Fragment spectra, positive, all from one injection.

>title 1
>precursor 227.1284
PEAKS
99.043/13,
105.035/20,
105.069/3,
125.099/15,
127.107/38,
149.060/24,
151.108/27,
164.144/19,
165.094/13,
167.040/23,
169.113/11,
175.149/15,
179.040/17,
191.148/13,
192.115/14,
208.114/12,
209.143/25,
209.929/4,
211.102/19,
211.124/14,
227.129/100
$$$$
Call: Tentative composition C12H19O4+. This scan alone may not settle the call. Some main peaks are unassigned, so the spectrum may be mixed. RT = 4.4 min

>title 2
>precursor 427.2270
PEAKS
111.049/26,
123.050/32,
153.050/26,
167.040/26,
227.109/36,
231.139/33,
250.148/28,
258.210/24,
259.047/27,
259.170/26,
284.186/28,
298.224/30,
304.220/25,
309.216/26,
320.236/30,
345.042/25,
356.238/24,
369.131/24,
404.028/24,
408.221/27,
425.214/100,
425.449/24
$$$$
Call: Tentative composition C20H36NaO8+. Another ion of the same compound would help confirm this. RT = 4.2 min

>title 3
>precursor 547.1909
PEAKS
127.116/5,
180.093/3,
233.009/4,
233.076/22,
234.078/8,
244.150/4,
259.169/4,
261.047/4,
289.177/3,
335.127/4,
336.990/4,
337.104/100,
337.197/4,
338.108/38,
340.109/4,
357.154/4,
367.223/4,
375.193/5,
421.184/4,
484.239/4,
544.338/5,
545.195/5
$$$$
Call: Ranked ion formulas (unconfirmed): C26H31N2O11+, score 0.08. RT = 4.3 min

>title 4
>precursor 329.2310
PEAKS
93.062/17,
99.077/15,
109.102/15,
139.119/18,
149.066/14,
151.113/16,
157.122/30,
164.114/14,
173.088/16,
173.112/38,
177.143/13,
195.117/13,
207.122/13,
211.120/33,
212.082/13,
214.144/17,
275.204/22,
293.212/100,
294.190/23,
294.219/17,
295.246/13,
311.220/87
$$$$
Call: Tentative composition C18H33O5+. Some main peaks are unassigned, so the spectrum may be mixed. RT = 4.4 min

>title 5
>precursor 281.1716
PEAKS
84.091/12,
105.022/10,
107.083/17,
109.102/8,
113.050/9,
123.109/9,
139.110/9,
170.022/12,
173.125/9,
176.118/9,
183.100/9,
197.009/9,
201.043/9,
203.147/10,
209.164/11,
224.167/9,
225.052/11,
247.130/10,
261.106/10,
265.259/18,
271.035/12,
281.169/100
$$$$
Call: Small ions: 109.102 C8H13+. RT = 4.5 min

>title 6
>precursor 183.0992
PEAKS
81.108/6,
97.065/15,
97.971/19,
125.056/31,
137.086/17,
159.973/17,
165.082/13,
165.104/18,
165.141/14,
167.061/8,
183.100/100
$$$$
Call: Tentative composition C10H15O3+. This scan alone may not settle the call. RT = 4.5 min

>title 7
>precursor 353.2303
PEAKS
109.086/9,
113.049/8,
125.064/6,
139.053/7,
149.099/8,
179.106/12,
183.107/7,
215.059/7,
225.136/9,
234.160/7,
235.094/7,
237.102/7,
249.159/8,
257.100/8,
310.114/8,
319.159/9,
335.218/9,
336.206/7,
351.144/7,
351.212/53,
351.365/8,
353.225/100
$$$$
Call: Ranked ion formulas (unconfirmed): C15H33N2O7+, score 0.10. Neutral losses: NH3 to 336.206. RT = 4.5 min

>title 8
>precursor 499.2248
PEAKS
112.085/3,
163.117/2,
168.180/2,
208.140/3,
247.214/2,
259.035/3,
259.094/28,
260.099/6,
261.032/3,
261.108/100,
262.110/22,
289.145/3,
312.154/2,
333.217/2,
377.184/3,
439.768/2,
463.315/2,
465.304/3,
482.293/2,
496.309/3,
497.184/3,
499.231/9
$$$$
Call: Tentative composition C26H36NaO8+. This scan alone may not settle the call. RT = 4.2 min.
Peak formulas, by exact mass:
  259.094: C13H16NaO4+
  261.108: C13H18NaO4+
  499.231: C26H36NaO8+ precursor

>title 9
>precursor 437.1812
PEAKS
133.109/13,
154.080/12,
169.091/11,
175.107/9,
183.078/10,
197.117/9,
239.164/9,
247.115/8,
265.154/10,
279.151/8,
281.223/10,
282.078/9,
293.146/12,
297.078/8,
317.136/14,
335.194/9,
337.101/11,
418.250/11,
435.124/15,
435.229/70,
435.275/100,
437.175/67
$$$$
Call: Tentative composition C20H30NaO9+. This scan alone may not settle the call. RT = 4.2 min

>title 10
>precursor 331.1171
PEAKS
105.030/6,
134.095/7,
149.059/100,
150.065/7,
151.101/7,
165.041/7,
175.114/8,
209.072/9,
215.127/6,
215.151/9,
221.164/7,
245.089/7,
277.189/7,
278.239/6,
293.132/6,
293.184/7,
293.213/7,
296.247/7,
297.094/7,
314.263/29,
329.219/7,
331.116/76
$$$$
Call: Tentative composition C18H19O6+. This scan alone may not settle the call. RT = 4.3 min.
Peak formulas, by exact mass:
  149.059: C9H9O2+ (C9H10O4 lost)
  165.041: C5H9O6+ (C13H10 lost)
  331.116: C18H19O6+ precursor

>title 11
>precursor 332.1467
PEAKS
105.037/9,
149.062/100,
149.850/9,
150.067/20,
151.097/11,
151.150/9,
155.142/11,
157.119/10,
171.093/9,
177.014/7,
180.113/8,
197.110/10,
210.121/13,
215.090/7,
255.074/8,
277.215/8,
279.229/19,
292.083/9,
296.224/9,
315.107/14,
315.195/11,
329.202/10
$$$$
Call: [M+NH4]+ of C18H18O5, probably Diethylene glycol dibenzoate, O=C(OCCOCCOC(=O)c1ccccc1)c1ccccc1. Class: Benzene and substituted derivatives. This scan alone may not settle the call. RT = 4.5 min.
Chance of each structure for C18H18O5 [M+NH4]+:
  0.85 Diethylene glycol dibenzoate, O=C(OCCOCCOC(=O)c1ccccc1)c1ccccc1
  0.15 not listed
Peak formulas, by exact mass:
  149.062: C9H9O2+ (piece *CCOC(=O)c1ccccc1)
  151.097: C6H15O4+ (C12H7NO lost)
  215.090: C10H15O5+ (C8H7N lost)

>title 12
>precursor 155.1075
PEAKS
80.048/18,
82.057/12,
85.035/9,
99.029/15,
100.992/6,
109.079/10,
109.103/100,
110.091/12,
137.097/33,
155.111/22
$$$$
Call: Ion formula C9H15O2+; adduct and structure open. This scan alone may not settle the call. RT = 4.3 min

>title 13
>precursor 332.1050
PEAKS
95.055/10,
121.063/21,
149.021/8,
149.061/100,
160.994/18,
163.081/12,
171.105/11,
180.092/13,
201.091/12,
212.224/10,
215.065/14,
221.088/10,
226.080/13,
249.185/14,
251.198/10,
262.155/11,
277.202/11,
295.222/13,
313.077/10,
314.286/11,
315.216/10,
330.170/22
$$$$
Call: Tentative composition C12H24NNaO4PS+. Another ion of the same compound would help confirm this. RT = 4.5 min

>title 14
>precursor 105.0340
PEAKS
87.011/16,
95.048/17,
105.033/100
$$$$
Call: Tentative composition C7H5O+. May be an in-source fragment. RT = 4.3 min

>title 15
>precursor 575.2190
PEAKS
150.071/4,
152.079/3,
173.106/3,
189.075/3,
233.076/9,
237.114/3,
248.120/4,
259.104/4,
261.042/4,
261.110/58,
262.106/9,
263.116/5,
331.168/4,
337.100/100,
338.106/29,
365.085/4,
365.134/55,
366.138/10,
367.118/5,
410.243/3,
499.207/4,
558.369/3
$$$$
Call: Likely formula C31H36O9 ([M+Na]+, ion C31H36NaO9+). Some main peaks are unassigned, so the spectrum may be mixed. RT = 4.5 min

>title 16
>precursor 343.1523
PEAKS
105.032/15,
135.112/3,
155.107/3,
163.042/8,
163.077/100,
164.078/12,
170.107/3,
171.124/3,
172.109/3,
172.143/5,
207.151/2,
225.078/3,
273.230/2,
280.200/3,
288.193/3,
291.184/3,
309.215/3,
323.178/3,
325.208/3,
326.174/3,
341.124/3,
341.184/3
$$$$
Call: [M+H]+ of C20H22O5, probably Di(propylene glycol) dibenzoate, CC(COCC(C)OC(=O)c1ccccc1)OC(=O)c1ccccc1. This scan alone may not settle the call. RT = 4.5 min.
Chance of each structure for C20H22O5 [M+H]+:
  0.72 Di(propylene glycol) dibenzoate, CC(COCC(C)OC(=O)c1ccccc1)OC(=O)c1ccccc1
  0.05 2-(2-benzoyloxypropoxy)propyl benzoate, CC(COC(=O)c1ccccc1)OCC(C)OC(=O)c1ccccc1
  0.23 not listed
Peak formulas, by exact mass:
  105.032: C7H5O+ benzoyl
  163.077: C10H11O2+ (piece *CC(C)OC(=O)c1ccccc1)

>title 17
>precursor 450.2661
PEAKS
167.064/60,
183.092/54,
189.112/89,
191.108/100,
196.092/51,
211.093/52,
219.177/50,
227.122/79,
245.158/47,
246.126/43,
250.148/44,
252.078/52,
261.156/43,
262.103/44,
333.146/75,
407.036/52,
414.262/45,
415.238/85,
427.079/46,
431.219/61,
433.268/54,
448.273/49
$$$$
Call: Tentative composition C21H40NO9+. This scan alone may not settle the call. RT = 4.3 min

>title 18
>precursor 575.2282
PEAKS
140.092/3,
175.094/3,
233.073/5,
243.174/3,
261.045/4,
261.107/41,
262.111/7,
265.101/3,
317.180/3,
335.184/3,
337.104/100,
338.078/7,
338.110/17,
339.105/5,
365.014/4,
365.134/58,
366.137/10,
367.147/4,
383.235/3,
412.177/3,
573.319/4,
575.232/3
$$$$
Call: Likely formula C31H36O9 ([M+Na]+, ion C31H36NaO9+). RT = 4.5 min.
Peak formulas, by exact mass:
  365.134: C20H22NaO5+
  575.232: C31H36NaO9+ precursor

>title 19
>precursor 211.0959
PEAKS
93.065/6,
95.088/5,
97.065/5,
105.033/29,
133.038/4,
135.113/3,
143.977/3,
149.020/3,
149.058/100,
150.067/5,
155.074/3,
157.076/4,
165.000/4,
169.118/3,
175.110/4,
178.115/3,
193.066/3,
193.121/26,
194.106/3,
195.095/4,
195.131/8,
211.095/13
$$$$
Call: Ion formula C11H15O4+; adduct and structure open. This scan alone may not settle the call. Some main peaks are unassigned, so the spectrum may be mixed. RT = 4.4 min

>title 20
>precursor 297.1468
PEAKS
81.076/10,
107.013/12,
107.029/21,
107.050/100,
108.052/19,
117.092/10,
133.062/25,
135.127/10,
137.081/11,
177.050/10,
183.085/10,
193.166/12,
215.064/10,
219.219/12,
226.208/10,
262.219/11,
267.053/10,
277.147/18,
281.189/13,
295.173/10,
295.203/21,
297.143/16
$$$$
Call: Tentative composition C19H21O3+. This scan alone may not settle the call. Some main peaks are unassigned, so the spectrum may be mixed. RT = 4.4 min

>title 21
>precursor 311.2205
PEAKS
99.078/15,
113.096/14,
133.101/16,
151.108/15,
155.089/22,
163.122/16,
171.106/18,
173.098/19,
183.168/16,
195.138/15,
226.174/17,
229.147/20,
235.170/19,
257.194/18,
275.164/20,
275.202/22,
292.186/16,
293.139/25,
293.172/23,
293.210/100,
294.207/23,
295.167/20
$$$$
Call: Ranked ion formulas (unconfirmed): C18H31O4+, score 0.68. Assuming C18H31O4+: main product ions: 293.210 C18H29O3+, 275.202 C18H27O2+, 235.170 C15H23O2+, 195.138 C12H19O2+, 133.101 C10H13+, 113.096 C7H13O+. Neutral losses: H2O to 293.210, 2 H2O to 275.202. RT = 4.4 min

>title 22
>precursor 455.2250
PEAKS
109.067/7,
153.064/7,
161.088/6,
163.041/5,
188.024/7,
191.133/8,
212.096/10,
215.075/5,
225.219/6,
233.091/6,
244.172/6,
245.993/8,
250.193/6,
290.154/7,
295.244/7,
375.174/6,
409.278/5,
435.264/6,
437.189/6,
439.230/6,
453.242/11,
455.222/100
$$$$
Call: Tentative composition C21H36NaO9+. Another ion of the same compound would help confirm this. RT = 4.4 min

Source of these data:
Sample origin: Homo sapiens
Instrument: maXis
Preparation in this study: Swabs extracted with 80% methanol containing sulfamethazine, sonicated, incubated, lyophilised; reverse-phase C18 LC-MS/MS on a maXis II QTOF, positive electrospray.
Run details: material: skin swab; treatment: decomposition of donor body outdoors; clinical group: deceased; extract: 80% methanol; method: reverse phase C18, positive ESI, maXis II
Study: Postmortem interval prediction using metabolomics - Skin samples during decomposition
